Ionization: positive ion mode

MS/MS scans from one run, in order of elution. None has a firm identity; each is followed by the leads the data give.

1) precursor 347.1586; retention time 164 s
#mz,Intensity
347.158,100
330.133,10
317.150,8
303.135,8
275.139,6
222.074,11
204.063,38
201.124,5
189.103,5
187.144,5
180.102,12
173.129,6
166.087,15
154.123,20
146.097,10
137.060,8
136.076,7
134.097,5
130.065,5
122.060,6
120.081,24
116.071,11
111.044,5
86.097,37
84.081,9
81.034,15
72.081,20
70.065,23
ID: Tentative composition C16H24N2NaO5+. This ion alone may not settle the call. (p = 0.55).
Peak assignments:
  70.065: C4H8N+
  72.081: C4H10N+
  81.034: C5H5O+
  84.081: C5H10N+
  86.097: C5H12N+
  111.044: C6H7O2+
  116.071: C5H10NO2+
  120.081: C8H10N+
  122.060: C7H8NO+
  130.065: C9H8N+
  134.097: C9H12N+
  136.076: C8H10NO+
  137.060: C8H9O2+
  146.097: C10H12N+
  154.123: C9H16NO+
  166.087: C9H12NO2+
  173.129: C8H17N2O2+
  180.102: C10H14NO2+
  187.144: C9H19N2O2+
  189.103: C11H13N2O+
  201.124: C9H17N2O3+
  204.063: C9H11NNaO3+
  222.074: C9H13NNaO4+
  275.139: C15H19N2O3+
  330.133: C16H21NNaO5+
  347.158: precursor

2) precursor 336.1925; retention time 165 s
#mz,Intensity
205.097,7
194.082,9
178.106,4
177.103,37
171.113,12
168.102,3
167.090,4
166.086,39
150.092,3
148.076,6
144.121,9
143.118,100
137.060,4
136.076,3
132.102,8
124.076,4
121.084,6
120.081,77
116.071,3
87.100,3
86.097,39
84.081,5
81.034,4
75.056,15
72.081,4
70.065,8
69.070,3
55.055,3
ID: [M+H]+ of C17H25N3O4; a weak lead is Gly-Leu-Phe, CC(C)CC(NC(=O)CN)C(=O)NC(Cc1ccccc1)C(=O)O or something close to it. (p = 0.52).
Possible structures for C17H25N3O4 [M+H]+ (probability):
  0.29 Gly-Leu-Phe, CC(C)CC(NC(=O)CN)C(=O)NC(Cc1ccccc1)C(=O)O
  0.05 Gly-Phe-Leu, CC(C)CC(NC(=O)C(Cc1ccccc1)NC(=O)CN)C(=O)O
  0.05 Gly-Phe-Ile, CCC(C)C(NC(=O)C(Cc1ccccc1)NC(=O)CN)C(=O)O
  0.05 Gly-Ile-Phe, CCC(C)C(NC(=O)CN)C(=O)NC(Cc1ccccc1)C(=O)O
  0.56 not listed
Peak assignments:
  70.065: C4H8N+
  75.056: C2H7N2O+
  81.034: C5H5O+
  84.081: C5H10N+
  86.097: C5H12N+
  120.081: C8H10N+
  132.102: C6H14NO2+
  143.118: C7H15N2O+
  148.076: C9H10NO+
  166.086: C9H12NO2+
  171.113: C8H15N2O2+
  177.103: C10H13N2O+
  194.082: C10H12NO3+
  205.097: C11H13N2O2+

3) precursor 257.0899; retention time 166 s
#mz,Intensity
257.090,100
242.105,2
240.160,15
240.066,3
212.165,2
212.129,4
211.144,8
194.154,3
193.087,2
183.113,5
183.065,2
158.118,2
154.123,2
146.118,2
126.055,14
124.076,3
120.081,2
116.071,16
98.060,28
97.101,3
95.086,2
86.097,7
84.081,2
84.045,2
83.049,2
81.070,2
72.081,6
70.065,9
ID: [M+Na]+ of C12H14N2O3; best candidate, uncertain: 4-(2-hydroxyethyl)-6,7-dimethyl-1H-quinoxaline-2,3-dione, Cc1cc2[nH]c(=O)c(=O)n(CCO)c2cc1C. This ion alone may not settle the call. (p = 0.51).
Peak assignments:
  70.065: C4H8N+
  72.081: C4H10N+
  81.070: C6H9+
  83.049: C5H7O+
  84.045: C4H6NO+
  84.081: C5H10N+
  95.086: C7H11+
  98.060: C5H8NO+
  116.071: C5H10NO2+
  120.081: C8H10N+
  124.076: C7H10NO+
  126.055: C6H8NO2+
  193.087: C11H13O3+
  257.090: precursor

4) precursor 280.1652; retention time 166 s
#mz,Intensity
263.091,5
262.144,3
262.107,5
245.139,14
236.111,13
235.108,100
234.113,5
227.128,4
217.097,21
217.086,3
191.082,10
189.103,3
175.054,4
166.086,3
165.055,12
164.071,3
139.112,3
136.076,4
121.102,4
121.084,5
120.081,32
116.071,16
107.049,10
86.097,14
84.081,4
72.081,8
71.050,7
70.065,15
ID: Composition C14H22N3O3+; not identified further. A better scan would help confirm this. (p = 0.95).
Peak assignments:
  70.065: C4H8N+
  71.050: C4H7O+
  72.081: C4H10N+
  84.081: C5H10N+
  86.097: C5H12N+
  107.049: C7H7O+
  116.071: C5H10NO2+
  120.081: C8H10N+
  121.102: C9H13+
  136.076: C8H10NO+
  165.055: C9H9O3+
  191.082: C10H11N2O2+
  217.097: C12H13N2O2+
  234.113: C13H16NO3+
  235.108: C12H15N2O3+

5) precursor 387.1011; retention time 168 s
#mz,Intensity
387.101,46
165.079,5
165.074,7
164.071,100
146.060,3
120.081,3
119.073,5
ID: [M+H]+ of C19H18N2O5S; best candidate, uncertain: O=C(O)Cc1ccc(CCOc2ccc(CC3SC(=O)NC3=O)cc2)nc1. Class: Phenol ethers. (p = 0.65).
Possible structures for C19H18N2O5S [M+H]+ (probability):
  0.65 O=C(O)Cc1ccc(CCOc2ccc(CC3SC(=O)NC3=O)cc2)nc1
  0.35 not listed
Peak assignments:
  164.071: C9H10NO2+
  387.101: precursor

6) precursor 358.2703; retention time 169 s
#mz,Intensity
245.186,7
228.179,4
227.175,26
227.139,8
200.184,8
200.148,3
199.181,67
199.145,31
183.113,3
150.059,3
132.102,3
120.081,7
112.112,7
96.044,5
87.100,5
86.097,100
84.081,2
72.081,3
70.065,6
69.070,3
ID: Ion C18H36N3O4+, likely [M+H]+ of C18H35N3O4; structure open. (p = 0.95).
Possible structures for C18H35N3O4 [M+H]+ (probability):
  0.15 Leu-leu-leu, CC(C)CC(N)C(=O)NC(CC(C)C)C(=O)NC(CC(C)C)C(=O)O
  0.04 Ile-Ile-Ile, CCC(C)C(N)C(=O)NC(C(=O)NC(C(=O)O)C(C)CC)C(C)CC
  0.81 not listed
Peak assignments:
  70.065: C4H8N+
  86.097: C5H12N+
  96.044: C5H6NO+
  112.112: C7H14N+
  120.081: C8H10N+
  199.145: C10H19N2O2+
  199.181: C11H23N2O+
  227.139: C11H19N2O3+
  227.175: C12H23N2O2+
  245.186: C12H25N2O3+

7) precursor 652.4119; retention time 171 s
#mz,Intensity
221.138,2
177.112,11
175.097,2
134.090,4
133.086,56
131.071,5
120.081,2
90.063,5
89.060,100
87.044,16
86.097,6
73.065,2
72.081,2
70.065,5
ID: Tentative composition C28H62NO15+. (p = 0.90).
Peak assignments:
  87.044: C4H7O2+
  89.060: C4H9O2+
  131.071: C6H11O3+
  133.086: C6H13O3+
  177.112: C8H17O4+

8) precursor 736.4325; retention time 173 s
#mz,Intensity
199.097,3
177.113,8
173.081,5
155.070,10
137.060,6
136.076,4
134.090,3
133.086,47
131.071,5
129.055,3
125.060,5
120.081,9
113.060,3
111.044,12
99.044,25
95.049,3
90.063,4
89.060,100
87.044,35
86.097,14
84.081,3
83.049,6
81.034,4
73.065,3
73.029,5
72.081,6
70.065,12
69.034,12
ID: Ion C32H66NO17+, likely [M+NH4]+ of C32H62O17; structure open. (p = 0.86).
Possible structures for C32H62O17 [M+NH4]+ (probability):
  0.12 OCCOCCOCCOCCOCCOCCOCCOC1COC2C(OCCOCCOCCOCCOCCOCCO)COC12 (in silico)
  0.88 not listed
Peak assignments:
  69.034: C4H5O+
  73.029: C3H5O2+
  83.049: C5H7O+
  87.044: C4H7O2+
  89.060: C4H9O2+
  99.044: C5H7O2+
  111.044: C6H7O2+
  125.060: C7H9O2+
  131.071: C6H11O3+
  133.086: C6H13O3+
  137.060: C8H9O2+
  155.070: C8H11O3+
  173.081: C8H13O4+
  177.113: C8H17O4+
